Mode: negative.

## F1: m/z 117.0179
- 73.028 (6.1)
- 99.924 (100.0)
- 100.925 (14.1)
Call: Reads as inorganic or metal-containing ion. (p = 0.80) The spectrum may be mixed. Observed at 594 s. Energy setting: 21.5.

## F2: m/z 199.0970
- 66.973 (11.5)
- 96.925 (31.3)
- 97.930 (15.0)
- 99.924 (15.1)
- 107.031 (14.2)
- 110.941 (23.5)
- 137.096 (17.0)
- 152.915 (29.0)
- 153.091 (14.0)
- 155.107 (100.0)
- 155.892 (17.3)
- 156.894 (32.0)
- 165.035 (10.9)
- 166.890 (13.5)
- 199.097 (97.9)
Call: Mass differences fit CO2 to 155.107. The spectrum may be mixed. Observed at 594 s. Energy setting: 21.5.

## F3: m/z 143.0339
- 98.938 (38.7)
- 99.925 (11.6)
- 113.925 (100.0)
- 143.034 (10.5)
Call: Reads as inorganic or metal-containing ion. (p = 0.80) The spectrum may be mixed. Observed at 594 s. Energy setting: 21.5.

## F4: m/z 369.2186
- 50.965 (20.2)
- 97.954 (17.3)
- 99.007 (30.4)
- 168.035 (19.5)
- 233.166 (95.7) <C14H21N2O->
- 295.181 (100.0) <C19H23N2O- loss of C3H6O2>
Call: Tentative composition C22H29N2O3-. This scan alone may not settle the call. (p = 0.83). Observed at 595 s. Energy setting: 21.5.

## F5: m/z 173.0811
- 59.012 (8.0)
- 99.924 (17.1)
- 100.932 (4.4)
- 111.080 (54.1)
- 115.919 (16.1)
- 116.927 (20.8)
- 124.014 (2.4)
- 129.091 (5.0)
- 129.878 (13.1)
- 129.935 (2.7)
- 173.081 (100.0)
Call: Reads as inorganic or metal-containing ion. This scan alone may not settle the call. (p = 0.78). Observed at 595 s. Energy setting: 21.5.

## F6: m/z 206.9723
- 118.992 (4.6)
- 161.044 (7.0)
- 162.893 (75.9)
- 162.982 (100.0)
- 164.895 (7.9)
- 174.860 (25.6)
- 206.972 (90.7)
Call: Reads as inorganic or metal-containing ion. (p = 0.80) The spectrum may be mixed. Observed at 595 s. Energy setting: 21.5.

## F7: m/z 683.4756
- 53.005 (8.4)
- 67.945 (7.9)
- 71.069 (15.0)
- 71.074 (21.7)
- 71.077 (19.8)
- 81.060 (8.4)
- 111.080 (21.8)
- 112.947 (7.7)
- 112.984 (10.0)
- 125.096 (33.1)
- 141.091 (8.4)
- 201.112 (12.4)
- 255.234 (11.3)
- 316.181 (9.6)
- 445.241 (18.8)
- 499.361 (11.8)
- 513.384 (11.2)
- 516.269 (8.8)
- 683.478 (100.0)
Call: Composition C38H67O10-; not identified further. This scan alone may not settle the call. Observed at 596 s. Energy setting: 21.5.

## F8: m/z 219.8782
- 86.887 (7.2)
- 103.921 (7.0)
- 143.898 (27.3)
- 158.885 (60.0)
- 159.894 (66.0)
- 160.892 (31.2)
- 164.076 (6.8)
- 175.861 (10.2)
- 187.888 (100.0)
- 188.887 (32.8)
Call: Reads as inorganic or metal-containing ion. (p = 0.80). Observed at 597 s. Energy setting: 21.5.

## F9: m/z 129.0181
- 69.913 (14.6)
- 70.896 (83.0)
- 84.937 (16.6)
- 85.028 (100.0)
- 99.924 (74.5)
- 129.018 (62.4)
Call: Reads as inorganic or metal-containing ion. (p = 0.65) The spectrum may be mixed. Observed at 597 s. Energy setting: 21.5.

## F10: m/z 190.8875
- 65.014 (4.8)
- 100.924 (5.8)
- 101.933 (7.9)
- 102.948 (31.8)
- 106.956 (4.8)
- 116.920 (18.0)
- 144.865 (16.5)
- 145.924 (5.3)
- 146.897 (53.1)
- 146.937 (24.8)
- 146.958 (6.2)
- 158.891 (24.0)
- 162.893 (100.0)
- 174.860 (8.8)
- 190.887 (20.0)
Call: Reads as inorganic or metal-containing ion. (p = 0.80) The spectrum may be mixed. Observed at 597 s. Energy setting: 21.5.

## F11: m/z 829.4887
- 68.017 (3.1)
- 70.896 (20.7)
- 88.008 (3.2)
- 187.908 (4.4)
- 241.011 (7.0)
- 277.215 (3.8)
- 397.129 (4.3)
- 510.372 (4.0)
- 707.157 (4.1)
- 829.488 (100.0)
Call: Tentative composition C43H74O13P-. This scan alone may not settle the call. Observed at 597 s. Energy setting: 21.5.

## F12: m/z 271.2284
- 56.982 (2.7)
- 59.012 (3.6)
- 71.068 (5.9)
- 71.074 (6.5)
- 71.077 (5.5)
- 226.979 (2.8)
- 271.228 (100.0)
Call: Tentative composition C16H31O3-. This scan alone may not settle the call. Observed at 597 s. Energy setting: 21.5.

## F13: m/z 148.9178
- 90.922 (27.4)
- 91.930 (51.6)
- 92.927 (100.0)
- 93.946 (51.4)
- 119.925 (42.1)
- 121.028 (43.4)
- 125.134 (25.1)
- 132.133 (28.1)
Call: Reads as inorganic or metal-containing ion. This scan alone may not settle the call. (p = 0.78). Observed at 598 s. Energy setting: 21.5.

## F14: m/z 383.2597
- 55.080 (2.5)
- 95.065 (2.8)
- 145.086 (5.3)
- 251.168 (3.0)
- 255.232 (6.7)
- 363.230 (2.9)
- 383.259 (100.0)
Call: Tentative composition C25H35O3-. This scan alone may not settle the call. Observed at 599 s. Energy setting: 21.5.

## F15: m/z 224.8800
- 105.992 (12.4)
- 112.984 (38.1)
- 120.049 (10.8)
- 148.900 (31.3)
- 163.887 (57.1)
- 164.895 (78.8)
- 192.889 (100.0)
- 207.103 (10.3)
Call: Reads as inorganic or metal-containing ion. (p = 0.80). Observed at 599 s. Energy setting: 21.5.

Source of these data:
Source: Solanum lycopersicum
Instrument: Thermo Q Exactive Plus Orbitrap
Preparation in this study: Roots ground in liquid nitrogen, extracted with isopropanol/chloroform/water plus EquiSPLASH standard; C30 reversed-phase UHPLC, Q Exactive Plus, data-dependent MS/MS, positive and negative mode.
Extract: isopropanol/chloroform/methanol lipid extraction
Method: C30 reversed phase, negative mode
Material: roots
Treatment: control (no waterlogging)
Strain: Moneymaker
Data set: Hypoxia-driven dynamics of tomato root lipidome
